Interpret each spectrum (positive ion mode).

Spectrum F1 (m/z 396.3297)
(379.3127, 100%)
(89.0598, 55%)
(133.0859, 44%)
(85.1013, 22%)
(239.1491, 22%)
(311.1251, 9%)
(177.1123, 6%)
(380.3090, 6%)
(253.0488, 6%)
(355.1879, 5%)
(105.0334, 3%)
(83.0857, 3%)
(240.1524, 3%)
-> C20H46NO6+; most likely C20H42O6 as [M+NH4]+. No structure assigned. Likely class: Organooxygen compounds. tR 607 s.
Peak formulas, by exact mass: 85.1013 C6H13+; 89.0598 C4H9O2+; 133.0859 C6H13O3+; 177.1123 C8H17O4+; 239.1491 C10H23O6+
Possible structures for C20H42O6 [M+NH4]+ (probability): 2-[2-[2-[2-(2-decoxyethoxy)ethoxy]ethoxy]ethoxy]ethanol, CCCCCCCCCCOCCOCCOCCOCCOCCO (0.45); CCCCCCC(C)CCOCCOCCOCCOCCOCCO (0.07); CCC(C)CCCCCCOCCOCCOCCOCCOCCO (0.06); CC(C)CCCC(C)CCOCCOCCOCCOCCOCCO (0.05); CC(C)CCCCCCCOCCOCCOCCOCCOCCO (0.03); not listed (0.34)

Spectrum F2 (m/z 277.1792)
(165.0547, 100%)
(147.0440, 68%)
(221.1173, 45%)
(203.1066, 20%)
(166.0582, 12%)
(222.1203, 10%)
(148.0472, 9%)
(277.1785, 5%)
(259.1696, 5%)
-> [M+H]+ of C17H24O3; best candidate, uncertain: 3,5-Di-tert-butyl-4-hydroxycinnamic acid, (E)-, CC(C)(C)c1cc(C=CC(=O)O)cc(C(C)(C)C)c1O. Likely class: Cinnamic acids and derivatives. tR 603 s.
Peak formulas, by exact mass: 147.0440 C9H7O2+; 165.0547 C9H9O3+; 203.1066 C13H15O2+; 221.1173 C13H17O3+; 259.1696 C17H23O2+; 277.1785 precursor
Possible structures for C17H24O3 [M+H]+ (probability): 3,5-Di-tert-butyl-4-hydroxycinnamic acid, (E)-, CC(C)(C)c1cc(C=CC(=O)O)cc(C(C)(C)C)c1O (0.70); 6,8-ditert-butyl-2-hydroxy-2,3-dihydrochromen-4-one, CC(C)(C)c1cc2c(c(C(C)(C)C)c1)OC(O)CC2=O (0.04); not listed (0.26)

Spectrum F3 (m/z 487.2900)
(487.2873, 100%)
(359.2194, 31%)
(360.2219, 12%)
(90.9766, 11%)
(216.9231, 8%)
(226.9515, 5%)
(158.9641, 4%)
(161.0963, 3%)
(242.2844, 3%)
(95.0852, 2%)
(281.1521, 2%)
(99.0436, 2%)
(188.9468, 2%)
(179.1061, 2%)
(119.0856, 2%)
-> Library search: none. Formula: undetermined. Low-mass fragments fit 119.0856 C9H11+, 95.0852 C7H11+. tR 605 s.

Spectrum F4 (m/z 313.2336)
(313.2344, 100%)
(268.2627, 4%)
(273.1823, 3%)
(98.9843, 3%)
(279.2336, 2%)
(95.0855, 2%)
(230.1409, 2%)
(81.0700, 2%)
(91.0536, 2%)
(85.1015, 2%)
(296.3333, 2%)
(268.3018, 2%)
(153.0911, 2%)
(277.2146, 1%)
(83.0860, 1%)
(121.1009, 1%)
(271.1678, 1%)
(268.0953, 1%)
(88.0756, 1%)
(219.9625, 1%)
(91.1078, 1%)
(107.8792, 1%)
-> The ion is C16H34NaO4+. This ion alone may not settle the call. tR 611 s.

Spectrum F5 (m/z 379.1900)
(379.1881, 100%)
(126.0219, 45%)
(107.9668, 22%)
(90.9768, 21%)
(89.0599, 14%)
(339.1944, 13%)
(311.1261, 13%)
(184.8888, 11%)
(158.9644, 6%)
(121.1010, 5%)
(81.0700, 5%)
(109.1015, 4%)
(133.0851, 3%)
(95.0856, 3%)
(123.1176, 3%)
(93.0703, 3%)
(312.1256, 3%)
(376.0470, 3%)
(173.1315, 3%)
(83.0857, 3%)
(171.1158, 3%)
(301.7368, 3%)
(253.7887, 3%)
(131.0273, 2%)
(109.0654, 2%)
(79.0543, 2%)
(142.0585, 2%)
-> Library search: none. Formula: undetermined. Low-mass fragments fit 123.1176 C9H15+, 121.1010 C9H13+, 109.1015 C8H13+, 109.0654 C7H9O+, 95.0856 C7H11+, 93.0703 C7H9+, 89.0599 C4H9O2+, 83.0857 C6H11+, 81.0700 C6H9+. Possible markers: 89.0599 (polyethylene glycol unit). tR 611 s.

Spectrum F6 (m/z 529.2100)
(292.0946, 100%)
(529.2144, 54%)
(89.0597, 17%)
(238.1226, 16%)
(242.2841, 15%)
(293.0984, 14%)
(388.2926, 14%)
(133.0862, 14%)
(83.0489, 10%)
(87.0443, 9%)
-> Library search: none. Formula: undetermined. Low-mass fragments fit 133.0862 C6H13O3+, 89.0597 C4H9O2+, 87.0443 C4H7O2+. Possible markers: 89.0597 (polyethylene glycol unit). tR 610 s.

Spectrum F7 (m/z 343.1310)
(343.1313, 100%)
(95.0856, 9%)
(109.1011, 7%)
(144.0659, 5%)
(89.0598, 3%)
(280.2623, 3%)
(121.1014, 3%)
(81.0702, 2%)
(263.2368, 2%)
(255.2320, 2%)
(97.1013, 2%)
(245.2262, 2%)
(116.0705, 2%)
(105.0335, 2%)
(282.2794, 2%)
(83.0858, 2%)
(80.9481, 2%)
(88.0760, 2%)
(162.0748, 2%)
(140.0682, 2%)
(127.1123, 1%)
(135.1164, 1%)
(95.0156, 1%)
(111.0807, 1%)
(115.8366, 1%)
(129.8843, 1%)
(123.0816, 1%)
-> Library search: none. Formula: undetermined. Low-mass fragments fit 144.0659 C6H10NO3+, 135.1164 C10H15+, 127.1123 C8H15O+, 121.1014 C9H13+, 116.0705 C5H10NO2+, 111.0807 C7H11O+, 109.1011 C8H13+, 97.1013 C7H13+, 95.0856 C7H11+, 89.0598 C4H9O2+, 88.0760 C4H10NO+, 83.0858 C6H11+, 81.0702 C6H9+. Possible markers: 89.0598 (polyethylene glycol unit). tR 606 s.

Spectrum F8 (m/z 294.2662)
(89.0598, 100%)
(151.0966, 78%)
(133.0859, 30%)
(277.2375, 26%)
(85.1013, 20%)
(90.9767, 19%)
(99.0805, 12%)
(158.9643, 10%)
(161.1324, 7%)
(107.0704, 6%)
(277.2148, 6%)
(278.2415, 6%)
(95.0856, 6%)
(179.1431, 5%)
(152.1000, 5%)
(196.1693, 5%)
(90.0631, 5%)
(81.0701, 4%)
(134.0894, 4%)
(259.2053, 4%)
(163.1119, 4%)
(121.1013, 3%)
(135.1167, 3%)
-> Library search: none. Formula: undetermined. Low-mass fragments fit 89.0598 C4H9O2+, 85.1013 C6H13+. Possible markers: 89.0598 (polyethylene glycol unit). tR 601 s.

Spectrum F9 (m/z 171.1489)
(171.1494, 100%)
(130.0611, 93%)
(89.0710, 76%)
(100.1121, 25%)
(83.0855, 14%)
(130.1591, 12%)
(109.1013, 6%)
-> C9H19N2O+; most likely C9H18N2O as [M+H]+. No structure assigned. tR 612 s.
Peak formulas, by exact mass: 83.0855 C6H11+; 89.0710 C3H9N2O+; 100.1121 C6H14N+; 109.1013 C8H13+; 171.1494 precursor
Possible structures for C9H18N2O [M+H]+ (probability): 2-amino-N-cyclohexylpropanamide, CC(N)C(=O)NC1CCCCC1 (0.25); 1-Cyclohexyl-3-ethylurea, CCNC(=O)NC1CCCCC1 (0.12); not listed (0.63)

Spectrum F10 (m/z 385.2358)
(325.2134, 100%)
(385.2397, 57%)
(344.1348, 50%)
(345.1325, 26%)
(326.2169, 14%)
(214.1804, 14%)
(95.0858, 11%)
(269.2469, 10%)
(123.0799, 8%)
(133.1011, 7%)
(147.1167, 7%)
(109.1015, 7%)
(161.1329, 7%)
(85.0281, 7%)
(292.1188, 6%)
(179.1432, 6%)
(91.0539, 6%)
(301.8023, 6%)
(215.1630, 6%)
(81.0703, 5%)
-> Tentative composition C24H33O4+. A better scan would help confirm this. tR 604 s.

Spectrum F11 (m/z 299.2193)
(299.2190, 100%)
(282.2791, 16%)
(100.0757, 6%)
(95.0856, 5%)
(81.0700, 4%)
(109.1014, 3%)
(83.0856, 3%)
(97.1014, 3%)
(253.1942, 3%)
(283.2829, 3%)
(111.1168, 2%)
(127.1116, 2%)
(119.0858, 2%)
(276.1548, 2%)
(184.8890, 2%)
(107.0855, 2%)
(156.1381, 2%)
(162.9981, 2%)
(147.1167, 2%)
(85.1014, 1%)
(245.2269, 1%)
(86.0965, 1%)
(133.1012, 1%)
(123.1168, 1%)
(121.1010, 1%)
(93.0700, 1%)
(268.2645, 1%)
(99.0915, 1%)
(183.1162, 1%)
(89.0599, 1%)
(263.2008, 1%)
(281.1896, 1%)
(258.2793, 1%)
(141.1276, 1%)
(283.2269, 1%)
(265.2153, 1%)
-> Tentative composition C15H32NaO4+. This ion alone may not settle the call. tR 601 s.

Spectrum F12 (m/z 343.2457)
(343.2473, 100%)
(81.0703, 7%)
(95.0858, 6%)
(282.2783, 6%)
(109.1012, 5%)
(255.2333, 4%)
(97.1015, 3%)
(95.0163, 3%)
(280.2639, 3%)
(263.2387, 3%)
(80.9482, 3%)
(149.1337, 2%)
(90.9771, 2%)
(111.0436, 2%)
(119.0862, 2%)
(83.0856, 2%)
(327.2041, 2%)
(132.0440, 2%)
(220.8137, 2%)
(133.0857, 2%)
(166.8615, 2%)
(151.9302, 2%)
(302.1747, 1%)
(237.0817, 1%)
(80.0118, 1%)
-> The ion is C17H36NaO5+. This ion alone may not settle the call. tR 602 s.

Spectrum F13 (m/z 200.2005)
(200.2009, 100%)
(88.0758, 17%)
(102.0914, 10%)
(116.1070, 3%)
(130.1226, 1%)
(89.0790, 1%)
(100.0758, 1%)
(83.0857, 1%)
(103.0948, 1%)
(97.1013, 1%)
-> [M+H]+ of C12H25NO; probably Dodecanamide, CCCCCCCCCCCC(N)=O or a near isomer. Likely class: Fatty Acyls. tR 606 s.
Peak formulas, by exact mass: 83.0857 C6H11+; 88.0758 C4H10NO+; 100.0758 C5H10NO+; 102.0914 C5H12NO+; 116.1070 C6H14NO+; 130.1226 C7H16NO+; 200.2009 precursor
Possible structures for C12H25NO [M+H]+ (probability): Dodecanamide, CCCCCCCCCCCC(N)=O (0.82); not listed (0.18)

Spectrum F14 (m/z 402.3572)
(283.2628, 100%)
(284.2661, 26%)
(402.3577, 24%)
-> [M]+ of C23H48NO4; probably 2-hexadecanoyloxyethyl-bis(2-hydroxyethyl)-methylazanium, CCCCCCCCCCCCCCCC(=O)OCC[N+](C)(CCO)CCO or a near isomer. tR 611 s.
Peak formulas, by exact mass: 283.2628 C18H35O2+; 402.3577 precursor
Possible structures (probability): 2-hexadecanoyloxyethyl-bis(2-hydroxyethyl)-methylazanium, CCCCCCCCCCCCCCCC(=O)OCC[N+](C)(CCO)CCO as [M]+ (0.70); 2-[2-[2-(methylamino)ethoxy]ethoxy]ethyl hexadecanoate, CCCCCCCCCCCCCCCC(=O)OCCOCCOCCNC as [M+H]+ (0.05); not listed (0.25)

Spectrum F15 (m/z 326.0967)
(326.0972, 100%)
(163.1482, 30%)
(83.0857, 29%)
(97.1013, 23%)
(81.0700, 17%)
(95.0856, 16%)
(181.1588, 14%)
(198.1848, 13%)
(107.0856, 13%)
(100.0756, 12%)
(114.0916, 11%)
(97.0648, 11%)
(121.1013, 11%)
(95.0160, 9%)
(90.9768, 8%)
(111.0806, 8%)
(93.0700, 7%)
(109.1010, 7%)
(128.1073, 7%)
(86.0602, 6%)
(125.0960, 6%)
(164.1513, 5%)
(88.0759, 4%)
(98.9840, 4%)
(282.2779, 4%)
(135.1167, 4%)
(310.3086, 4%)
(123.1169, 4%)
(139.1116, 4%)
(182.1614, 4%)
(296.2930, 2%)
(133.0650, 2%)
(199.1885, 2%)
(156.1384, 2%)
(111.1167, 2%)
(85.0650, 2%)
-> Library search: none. Formula: undetermined. Low-mass fragments fit 128.1073 C7H14NO+, 123.1169 C9H15+, 121.1013 C9H13+, 111.1167 C8H15+, 109.1010 C8H13+, 107.0856 C8H11+, 97.1013 C7H13+, 95.0856 C7H11+, 93.0700 C7H9+, 88.0759 C4H10NO+, 86.0602 C4H8NO+, 83.0857 C6H11+, 81.0700 C6H9+. tR 612 s.

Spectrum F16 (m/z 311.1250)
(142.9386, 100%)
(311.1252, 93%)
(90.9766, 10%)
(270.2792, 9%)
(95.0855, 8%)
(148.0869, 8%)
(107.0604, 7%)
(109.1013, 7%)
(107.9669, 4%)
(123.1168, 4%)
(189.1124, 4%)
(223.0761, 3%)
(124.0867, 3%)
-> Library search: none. Formula: undetermined. Low-mass fragments fit 109.1013 C8H13+, 107.0604 C6H7N2+, 95.0855 C7H11+. tR 609 s.

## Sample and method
Source given for the study: environmental samples
Instrument: Q Exactive
Study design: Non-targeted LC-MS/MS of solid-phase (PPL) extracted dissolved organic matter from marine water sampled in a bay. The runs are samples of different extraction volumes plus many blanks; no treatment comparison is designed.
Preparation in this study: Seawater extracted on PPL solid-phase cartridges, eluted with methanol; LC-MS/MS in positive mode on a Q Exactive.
Material: seawater dissolved organic matter
Extract: PPL solid-phase extraction
Method: positive mode
Dataset: Marine DOM Hawaii K-Bay Survey
